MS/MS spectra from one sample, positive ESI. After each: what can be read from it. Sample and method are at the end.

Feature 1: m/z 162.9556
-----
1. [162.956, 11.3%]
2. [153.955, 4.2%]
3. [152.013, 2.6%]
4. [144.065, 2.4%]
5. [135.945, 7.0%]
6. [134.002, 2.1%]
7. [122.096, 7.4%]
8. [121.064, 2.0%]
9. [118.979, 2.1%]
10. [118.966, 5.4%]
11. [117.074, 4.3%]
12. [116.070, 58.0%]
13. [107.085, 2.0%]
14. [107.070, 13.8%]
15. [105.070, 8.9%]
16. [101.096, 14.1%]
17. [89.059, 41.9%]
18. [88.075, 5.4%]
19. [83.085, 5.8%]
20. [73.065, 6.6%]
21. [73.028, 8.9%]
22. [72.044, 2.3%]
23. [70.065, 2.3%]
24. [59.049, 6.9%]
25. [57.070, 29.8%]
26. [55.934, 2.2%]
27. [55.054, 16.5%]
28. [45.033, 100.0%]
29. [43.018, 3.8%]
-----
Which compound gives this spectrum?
Formula: undetermined. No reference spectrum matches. RT = 15.8 min

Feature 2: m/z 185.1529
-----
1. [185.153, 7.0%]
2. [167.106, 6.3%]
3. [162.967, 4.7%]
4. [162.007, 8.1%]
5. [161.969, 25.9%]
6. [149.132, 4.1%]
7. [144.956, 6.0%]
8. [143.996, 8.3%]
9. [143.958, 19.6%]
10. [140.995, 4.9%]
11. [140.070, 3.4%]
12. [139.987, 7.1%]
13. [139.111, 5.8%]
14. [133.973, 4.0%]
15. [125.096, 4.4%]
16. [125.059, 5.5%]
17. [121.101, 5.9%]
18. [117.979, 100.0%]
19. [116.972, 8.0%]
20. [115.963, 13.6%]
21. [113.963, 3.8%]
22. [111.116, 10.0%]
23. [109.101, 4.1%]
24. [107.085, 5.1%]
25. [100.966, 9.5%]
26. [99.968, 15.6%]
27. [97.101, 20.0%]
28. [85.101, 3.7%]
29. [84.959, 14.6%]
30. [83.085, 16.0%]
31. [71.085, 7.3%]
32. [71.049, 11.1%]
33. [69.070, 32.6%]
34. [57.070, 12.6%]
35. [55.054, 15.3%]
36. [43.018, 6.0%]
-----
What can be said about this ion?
C11H21O2+; most likely C11H20O2 as [M+H]+. No structure assigned. Some main peaks are unassigned, so the spectrum may be mixed. RT = 15.8 min

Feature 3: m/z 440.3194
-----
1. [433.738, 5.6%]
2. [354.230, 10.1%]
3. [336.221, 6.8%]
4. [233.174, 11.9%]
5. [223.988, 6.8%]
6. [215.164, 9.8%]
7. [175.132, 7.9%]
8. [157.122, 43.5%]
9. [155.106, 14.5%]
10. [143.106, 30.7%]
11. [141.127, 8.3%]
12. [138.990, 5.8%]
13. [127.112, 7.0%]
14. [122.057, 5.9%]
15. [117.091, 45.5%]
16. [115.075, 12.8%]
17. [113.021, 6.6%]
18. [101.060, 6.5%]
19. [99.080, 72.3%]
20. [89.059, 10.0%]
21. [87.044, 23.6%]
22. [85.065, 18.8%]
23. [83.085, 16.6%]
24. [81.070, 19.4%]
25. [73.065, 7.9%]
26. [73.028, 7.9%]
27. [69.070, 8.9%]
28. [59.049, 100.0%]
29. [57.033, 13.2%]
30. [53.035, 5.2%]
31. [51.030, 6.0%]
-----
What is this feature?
Small ions: 157.122 C9H17O2+, 155.106 C9H15O2+, 143.106 C8H15O2+, 127.112 C8H15O+, 117.091 C6H13O2+, 115.075 C6H11O2+, 101.060 C5H9O2+, 99.080 C6H11O+, 89.059 C4H9O2+, 87.044 C4H7O2+, 85.065 C5H9O+, 83.085 C6H11+, 81.070 C6H9+, 73.065 C4H9O+, 73.028 C3H5O2+, 69.070 C5H9+, 59.049 C3H7O+, 57.033 C3H5O+. Tentative formulas, best first: C21H46NO8+ 0.28. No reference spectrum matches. RT = 15.8 min

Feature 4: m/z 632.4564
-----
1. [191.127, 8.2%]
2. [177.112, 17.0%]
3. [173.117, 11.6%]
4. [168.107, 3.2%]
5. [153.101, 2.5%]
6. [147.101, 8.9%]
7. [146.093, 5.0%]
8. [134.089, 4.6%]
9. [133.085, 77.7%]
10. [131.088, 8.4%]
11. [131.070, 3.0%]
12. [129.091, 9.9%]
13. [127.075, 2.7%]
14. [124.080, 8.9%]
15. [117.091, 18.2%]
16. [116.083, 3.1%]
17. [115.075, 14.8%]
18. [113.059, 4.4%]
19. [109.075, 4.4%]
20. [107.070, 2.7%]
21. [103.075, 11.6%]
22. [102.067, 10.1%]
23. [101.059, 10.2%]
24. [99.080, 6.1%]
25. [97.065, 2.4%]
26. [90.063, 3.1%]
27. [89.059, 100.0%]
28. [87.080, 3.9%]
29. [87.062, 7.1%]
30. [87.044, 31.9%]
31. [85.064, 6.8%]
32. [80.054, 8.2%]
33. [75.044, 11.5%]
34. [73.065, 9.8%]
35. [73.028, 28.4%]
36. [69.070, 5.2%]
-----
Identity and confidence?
Small ions: 173.117 C9H17O3+, 147.101 C7H15O3+, 129.091 C7H13O2+, 117.091 C6H13O2+, 115.075 C6H11O2+, 103.075 C5H11O2+, 101.059 C5H9O2+, 99.080 C6H11O+, 89.059 C4H9O2+, 87.044 C4H7O2+, 85.064 C5H9O+, 75.044 C3H7O2+, 73.065 C4H9O+, 73.028 C3H5O2+, 69.070 C5H9+. Formula: undetermined. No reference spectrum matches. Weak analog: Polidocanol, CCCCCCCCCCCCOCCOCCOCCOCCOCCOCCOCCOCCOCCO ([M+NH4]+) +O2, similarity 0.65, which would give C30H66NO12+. RT = 15.8 min

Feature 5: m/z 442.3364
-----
1. [368.210, 8.5%]
2. [240.237, 5.9%]
3. [233.173, 7.1%] <C12H25O4+>
4. [215.164, 11.7%] <C12H23O3+>
5. [175.133, 12.1%] <C9H19O3+>
6. [157.122, 44.9%] <C9H17O2+>
7. [155.106, 15.1%] <C9H15O2+>
8. [143.107, 15.0%] <C8H15O2+>
9. [127.111, 7.7%] <C8H15O+>
10. [117.091, 23.2%] <C6H13O2+>
11. [115.075, 11.5%] <C6H11O2+>
12. [114.058, 5.5%]
13. [109.101, 5.7%] <C8H13+>
14. [101.060, 6.7%] <C5H9O2+>
15. [99.080, 70.8%] <C6H11O+>
16. [97.064, 7.1%] <C6H9O+>
17. [89.059, 7.4%] <C4H9O2+>
18. [87.044, 21.1%] <C4H7O2+>
19. [86.987, 4.9%]
20. [85.065, 19.6%] <C5H9O+>
21. [83.085, 11.7%] <C6H11+>
22. [82.990, 4.7%]
23. [81.070, 14.2%] <C6H9+>
24. [73.064, 5.2%] <C4H9O+>
25. [69.070, 15.9%] <C5H9+>
26. [60.052, 4.5%]
27. [59.049, 100.0%] <C3H7O+>
28. [57.033, 15.9%] <C3H5O+>
-----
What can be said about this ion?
[M+NH4]+ of C21H44O8; probably PPG (7), CC(O)COC(C)COC(C)COC(C)COC(C)COC(C)COC(C)CO or a near isomer. Likely class: Organooxygen compounds. RT = 15.8 min

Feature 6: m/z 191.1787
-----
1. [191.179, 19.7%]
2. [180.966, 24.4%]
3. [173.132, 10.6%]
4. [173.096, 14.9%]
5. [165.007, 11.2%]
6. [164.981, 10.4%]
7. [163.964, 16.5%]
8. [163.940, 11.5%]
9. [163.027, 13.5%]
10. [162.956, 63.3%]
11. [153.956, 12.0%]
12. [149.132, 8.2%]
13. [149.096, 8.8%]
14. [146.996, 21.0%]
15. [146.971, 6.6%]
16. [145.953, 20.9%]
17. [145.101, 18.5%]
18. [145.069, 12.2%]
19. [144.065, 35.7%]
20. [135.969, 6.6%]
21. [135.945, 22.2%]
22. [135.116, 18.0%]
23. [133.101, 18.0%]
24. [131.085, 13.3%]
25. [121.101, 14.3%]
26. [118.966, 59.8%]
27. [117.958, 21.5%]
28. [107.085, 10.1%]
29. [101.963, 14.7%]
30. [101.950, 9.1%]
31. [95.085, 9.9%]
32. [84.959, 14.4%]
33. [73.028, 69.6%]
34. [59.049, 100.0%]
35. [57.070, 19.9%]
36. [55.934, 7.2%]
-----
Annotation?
Ion formula probably C14H23+. This spectrum alone may not be enough to confirm it. Some main peaks are unassigned, so the spectrum may be mixed. RT = 15.9 min

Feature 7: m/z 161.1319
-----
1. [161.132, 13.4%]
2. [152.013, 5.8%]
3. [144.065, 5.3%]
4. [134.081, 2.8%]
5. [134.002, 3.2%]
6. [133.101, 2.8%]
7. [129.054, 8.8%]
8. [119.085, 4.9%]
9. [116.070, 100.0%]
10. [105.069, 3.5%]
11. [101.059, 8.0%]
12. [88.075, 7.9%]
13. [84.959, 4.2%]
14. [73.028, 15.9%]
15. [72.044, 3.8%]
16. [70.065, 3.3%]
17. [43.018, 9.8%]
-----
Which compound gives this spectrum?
Composition C12H17+; not identified further. This ion alone may not settle the call. Some main peaks are unassigned, so the spectrum may be mixed. RT = 15.9 min

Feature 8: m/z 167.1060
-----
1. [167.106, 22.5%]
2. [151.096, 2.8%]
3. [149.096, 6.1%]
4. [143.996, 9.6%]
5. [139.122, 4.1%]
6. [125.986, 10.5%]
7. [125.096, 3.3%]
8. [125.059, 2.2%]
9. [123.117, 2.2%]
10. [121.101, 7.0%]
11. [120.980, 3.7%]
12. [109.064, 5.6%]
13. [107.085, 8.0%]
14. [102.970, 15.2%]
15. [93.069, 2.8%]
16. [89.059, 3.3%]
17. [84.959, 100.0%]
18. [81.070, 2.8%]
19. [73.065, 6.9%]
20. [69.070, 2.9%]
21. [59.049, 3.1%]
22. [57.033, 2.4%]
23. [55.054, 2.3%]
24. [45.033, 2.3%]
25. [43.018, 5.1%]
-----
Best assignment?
Ion formula probably C10H15O2+. Some main peaks are unassigned, so the spectrum may be mixed. RT = 15.8 min

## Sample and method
Organism: Archangium primigenium
MS platform: Orbitrap Fusion
Method: Orbitrap Fusion
Study: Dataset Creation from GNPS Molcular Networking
Keywords: Archangium
